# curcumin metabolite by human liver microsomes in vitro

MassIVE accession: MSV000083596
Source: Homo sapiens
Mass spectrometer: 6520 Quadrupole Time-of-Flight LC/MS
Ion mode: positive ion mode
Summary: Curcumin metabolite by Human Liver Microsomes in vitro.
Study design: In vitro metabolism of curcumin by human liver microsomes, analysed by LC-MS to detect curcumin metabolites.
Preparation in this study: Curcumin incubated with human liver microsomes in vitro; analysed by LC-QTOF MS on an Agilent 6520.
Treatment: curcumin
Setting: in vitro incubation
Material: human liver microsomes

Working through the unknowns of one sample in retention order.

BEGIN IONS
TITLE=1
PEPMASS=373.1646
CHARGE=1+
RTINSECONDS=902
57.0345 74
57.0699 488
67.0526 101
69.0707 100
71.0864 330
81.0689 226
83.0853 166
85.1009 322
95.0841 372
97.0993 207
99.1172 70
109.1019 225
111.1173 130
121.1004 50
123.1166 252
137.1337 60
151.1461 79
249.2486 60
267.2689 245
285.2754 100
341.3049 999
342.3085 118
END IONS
By mass alone: 123.1166 C9H15+, 111.1173 C8H15+, 99.1172 C7H15+, 85.1009 C6H13+, 83.0853 C6H11+, 81.0689 C6H9+, 69.0707 C5H9+, 57.0699 C4H9+.

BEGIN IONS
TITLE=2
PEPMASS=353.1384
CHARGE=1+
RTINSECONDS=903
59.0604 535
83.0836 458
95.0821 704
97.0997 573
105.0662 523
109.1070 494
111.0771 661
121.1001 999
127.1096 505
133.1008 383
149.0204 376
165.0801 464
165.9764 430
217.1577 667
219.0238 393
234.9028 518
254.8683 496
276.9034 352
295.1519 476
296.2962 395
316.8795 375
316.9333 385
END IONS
By mass alone: 133.1008 C10H13+, 121.1001 C9H13+, 59.0604 C2H7N2+.

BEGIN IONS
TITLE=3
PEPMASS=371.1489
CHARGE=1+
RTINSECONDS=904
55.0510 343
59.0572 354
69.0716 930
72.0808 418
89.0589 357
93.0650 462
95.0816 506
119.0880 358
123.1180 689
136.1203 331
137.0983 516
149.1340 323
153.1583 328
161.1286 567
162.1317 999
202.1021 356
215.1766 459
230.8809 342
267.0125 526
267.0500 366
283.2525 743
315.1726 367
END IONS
By mass alone: 89.0589 C4H9O2+, 72.0808 C4H10N+.

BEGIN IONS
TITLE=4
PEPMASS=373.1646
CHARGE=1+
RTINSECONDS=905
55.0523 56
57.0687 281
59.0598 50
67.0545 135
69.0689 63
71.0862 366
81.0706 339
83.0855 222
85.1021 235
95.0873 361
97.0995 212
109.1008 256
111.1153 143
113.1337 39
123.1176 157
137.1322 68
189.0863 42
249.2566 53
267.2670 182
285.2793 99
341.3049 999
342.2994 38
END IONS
By mass alone: 137.1322 C10H17+, 109.1008 C8H13+, 83.0855 C6H11+, 81.0706 C6H9+, 71.0862 C5H11+, 69.0689 C5H9+, 67.0545 C5H7+, 59.0598 C2H7N2+, 57.0687 C4H9+.

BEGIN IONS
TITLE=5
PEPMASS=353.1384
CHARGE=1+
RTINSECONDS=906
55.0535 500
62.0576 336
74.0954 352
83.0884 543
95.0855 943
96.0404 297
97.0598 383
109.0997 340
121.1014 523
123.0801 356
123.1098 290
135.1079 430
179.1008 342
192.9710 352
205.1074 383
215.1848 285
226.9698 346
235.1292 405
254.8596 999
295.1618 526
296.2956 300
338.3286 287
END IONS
By mass alone: 121.1014 C9H13+, 95.0855 C7H11+, 74.0954 C4H12N+, 55.0535 C4H7+.

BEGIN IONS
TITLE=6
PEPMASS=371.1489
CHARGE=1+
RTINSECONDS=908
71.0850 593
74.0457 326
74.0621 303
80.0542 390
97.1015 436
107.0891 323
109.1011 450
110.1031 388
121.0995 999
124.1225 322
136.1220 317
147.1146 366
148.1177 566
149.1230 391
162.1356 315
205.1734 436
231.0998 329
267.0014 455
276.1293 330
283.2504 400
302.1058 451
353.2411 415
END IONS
By mass alone: 109.1011 C8H13+, 97.1015 C7H13+, 71.0850 C5H11+.

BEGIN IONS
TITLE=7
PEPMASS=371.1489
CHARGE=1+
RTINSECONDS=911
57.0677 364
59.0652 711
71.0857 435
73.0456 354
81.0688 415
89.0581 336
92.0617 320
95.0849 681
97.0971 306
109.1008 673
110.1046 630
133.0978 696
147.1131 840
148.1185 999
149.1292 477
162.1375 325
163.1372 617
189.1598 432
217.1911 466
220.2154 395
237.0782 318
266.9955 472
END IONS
By mass alone: 109.1008 C8H13+, 95.0849 C7H11+, 81.0688 C6H9+, 71.0857 C5H11+.

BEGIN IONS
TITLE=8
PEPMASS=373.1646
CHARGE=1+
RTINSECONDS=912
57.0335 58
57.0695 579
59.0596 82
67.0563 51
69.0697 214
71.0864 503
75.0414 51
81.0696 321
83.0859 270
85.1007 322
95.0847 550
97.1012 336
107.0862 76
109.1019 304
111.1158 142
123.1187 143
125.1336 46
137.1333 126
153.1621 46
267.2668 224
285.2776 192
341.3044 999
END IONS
By mass alone: 111.1158 C8H15+, 107.0862 C8H11+, 97.1012 C7H13+, 95.0847 C7H11+, 85.1007 C6H13+, 83.0859 C6H11+, 81.0696 C6H9+, 69.0697 C5H9+, 59.0596 C2H7N2+, 57.0695 C4H9+, 57.0335 C3H5O+.

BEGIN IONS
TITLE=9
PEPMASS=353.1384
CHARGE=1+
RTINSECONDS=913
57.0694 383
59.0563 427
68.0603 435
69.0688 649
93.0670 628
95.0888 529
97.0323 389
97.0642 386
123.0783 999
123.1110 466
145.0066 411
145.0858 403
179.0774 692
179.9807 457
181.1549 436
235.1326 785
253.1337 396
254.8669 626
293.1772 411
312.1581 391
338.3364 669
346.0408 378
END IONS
By mass alone: 145.0858 C7H13O3+, 69.0688 C5H9+, 57.0694 C4H9+.

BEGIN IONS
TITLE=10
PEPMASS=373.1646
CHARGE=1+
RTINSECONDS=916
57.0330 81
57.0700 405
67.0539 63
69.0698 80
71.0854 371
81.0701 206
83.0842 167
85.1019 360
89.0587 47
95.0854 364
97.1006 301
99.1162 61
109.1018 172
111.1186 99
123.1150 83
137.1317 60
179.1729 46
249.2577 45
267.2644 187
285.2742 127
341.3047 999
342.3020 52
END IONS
By mass alone: 137.1317 C10H17+, 109.1018 C8H13+, 99.1162 C7H15+, 97.1006 C7H13+, 95.0854 C7H11+, 85.1019 C6H13+, 81.0701 C6H9+, 71.0854 C5H11+, 69.0698 C5H9+, 67.0539 C5H7+, 57.0700 C4H9+, 57.0330 C3H5O+.

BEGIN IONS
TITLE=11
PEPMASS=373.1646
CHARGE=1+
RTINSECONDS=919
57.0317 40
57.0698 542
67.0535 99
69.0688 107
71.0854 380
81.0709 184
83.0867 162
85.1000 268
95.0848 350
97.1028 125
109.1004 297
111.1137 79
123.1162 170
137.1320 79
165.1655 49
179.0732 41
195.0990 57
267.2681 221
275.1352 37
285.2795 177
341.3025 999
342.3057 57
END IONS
By mass alone: 137.1320 C10H17+, 123.1162 C9H15+, 109.1004 C8H13+, 95.0848 C7H11+, 85.1000 C6H13+, 71.0854 C5H11+, 69.0688 C5H9+, 67.0535 C5H7+, 57.0698 C4H9+.

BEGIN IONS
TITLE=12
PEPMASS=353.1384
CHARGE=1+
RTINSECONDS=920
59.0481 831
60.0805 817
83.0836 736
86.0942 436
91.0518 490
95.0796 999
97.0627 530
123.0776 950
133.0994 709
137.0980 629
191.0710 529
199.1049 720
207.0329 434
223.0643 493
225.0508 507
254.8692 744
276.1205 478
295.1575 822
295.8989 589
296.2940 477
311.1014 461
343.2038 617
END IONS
Best ion formula, uncertain: C21H21O5+. This scan alone may not settle the call. Much of the strong signal is not assigned to this ion.

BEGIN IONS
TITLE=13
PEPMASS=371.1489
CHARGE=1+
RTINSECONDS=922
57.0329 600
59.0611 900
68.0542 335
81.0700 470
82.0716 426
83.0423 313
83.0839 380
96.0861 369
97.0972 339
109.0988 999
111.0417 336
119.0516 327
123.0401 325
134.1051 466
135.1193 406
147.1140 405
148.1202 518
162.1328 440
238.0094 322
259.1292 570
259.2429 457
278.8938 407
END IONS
Best ion formula, uncertain: C21H23O6+. Another ion of the same compound would help confirm this. Much of the strong signal is not assigned to this ion.

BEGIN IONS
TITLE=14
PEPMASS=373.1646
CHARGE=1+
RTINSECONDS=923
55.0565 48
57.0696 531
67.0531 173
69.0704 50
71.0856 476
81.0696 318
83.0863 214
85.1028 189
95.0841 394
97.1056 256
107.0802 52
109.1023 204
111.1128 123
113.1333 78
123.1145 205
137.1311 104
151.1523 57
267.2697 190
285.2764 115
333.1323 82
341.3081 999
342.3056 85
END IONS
By mass alone: 81.0696 C6H9+, 71.0856 C5H11+, 57.0696 C4H9+.

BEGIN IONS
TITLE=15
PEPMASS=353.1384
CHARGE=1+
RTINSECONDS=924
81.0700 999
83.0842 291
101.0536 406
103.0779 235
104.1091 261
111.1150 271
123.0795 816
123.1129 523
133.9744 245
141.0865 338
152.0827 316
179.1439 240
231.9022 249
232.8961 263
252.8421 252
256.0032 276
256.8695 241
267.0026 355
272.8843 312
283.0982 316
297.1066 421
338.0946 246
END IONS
Best ion formula, uncertain: C21H21O5+. Much of the strong signal is not assigned to this ion.

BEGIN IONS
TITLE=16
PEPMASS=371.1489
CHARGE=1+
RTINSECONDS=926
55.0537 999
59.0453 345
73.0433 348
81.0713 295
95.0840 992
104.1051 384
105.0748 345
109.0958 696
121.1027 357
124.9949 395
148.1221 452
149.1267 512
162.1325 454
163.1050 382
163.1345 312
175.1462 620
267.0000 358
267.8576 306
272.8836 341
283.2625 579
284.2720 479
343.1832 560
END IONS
Best ion formula, uncertain: C21H23O6+. Another ion of the same compound would help confirm this. Much of the strong signal is not assigned to this ion.

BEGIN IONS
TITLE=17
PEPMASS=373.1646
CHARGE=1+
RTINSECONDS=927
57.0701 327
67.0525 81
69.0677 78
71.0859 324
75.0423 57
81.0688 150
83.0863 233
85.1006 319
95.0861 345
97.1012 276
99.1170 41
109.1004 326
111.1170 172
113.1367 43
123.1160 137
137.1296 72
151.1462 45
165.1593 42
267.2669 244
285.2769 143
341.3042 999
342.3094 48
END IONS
By mass alone: 123.1160 C9H15+, 111.1170 C8H15+, 109.1004 C8H13+, 97.1012 C7H13+, 95.0861 C7H11+, 85.1006 C6H13+, 83.0863 C6H11+, 71.0859 C5H11+, 57.0701 C4H9+.

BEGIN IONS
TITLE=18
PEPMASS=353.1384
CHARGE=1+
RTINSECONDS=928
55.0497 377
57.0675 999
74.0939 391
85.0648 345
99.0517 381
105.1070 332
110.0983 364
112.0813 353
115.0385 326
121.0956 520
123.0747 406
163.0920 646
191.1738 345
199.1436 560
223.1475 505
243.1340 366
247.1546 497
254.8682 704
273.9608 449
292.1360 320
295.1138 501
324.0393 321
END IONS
Best ion formula, uncertain: C21H21O5+. This scan alone may not settle the call. Much of the strong signal is not assigned to this ion.

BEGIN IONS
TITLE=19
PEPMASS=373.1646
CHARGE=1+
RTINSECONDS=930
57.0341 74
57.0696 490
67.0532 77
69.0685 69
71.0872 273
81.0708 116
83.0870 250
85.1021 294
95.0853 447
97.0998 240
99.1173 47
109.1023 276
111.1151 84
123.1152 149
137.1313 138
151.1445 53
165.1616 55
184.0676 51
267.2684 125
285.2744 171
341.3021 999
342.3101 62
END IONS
By mass alone: 137.1313 C10H17+, 95.0853 C7H11+, 67.0532 C5H7+, 57.0696 C4H9+, 57.0341 C3H5O+.

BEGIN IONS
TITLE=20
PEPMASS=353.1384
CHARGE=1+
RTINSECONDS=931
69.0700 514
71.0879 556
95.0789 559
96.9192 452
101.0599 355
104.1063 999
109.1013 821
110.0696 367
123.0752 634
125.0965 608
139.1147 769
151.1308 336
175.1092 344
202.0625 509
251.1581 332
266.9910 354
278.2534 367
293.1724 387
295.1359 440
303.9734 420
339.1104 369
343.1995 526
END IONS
Best ion formula, uncertain: C21H21O5+. Much of the strong signal is not assigned to this ion.

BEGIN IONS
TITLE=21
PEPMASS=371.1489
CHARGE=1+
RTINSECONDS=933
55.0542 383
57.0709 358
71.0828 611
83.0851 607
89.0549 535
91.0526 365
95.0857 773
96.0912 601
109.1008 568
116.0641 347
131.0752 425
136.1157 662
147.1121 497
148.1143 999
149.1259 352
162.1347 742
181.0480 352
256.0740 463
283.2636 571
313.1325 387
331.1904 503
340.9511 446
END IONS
By mass alone: 147.1121 C6H15N2O2+, 109.1008 C8H13+, 95.0857 C7H11+, 83.0851 C6H11+, 55.0542 C4H7+.

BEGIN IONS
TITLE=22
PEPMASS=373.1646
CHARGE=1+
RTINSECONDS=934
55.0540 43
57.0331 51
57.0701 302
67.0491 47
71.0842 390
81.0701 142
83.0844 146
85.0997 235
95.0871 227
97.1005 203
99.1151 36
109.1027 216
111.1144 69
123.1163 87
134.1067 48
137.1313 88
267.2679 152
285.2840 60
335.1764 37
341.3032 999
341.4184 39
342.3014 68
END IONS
By mass alone: 137.1313 C10H17+, 123.1163 C9H15+, 97.1005 C7H13+, 83.0844 C6H11+, 81.0701 C6H9+, 57.0701 C4H9+, 57.0331 C3H5O+.
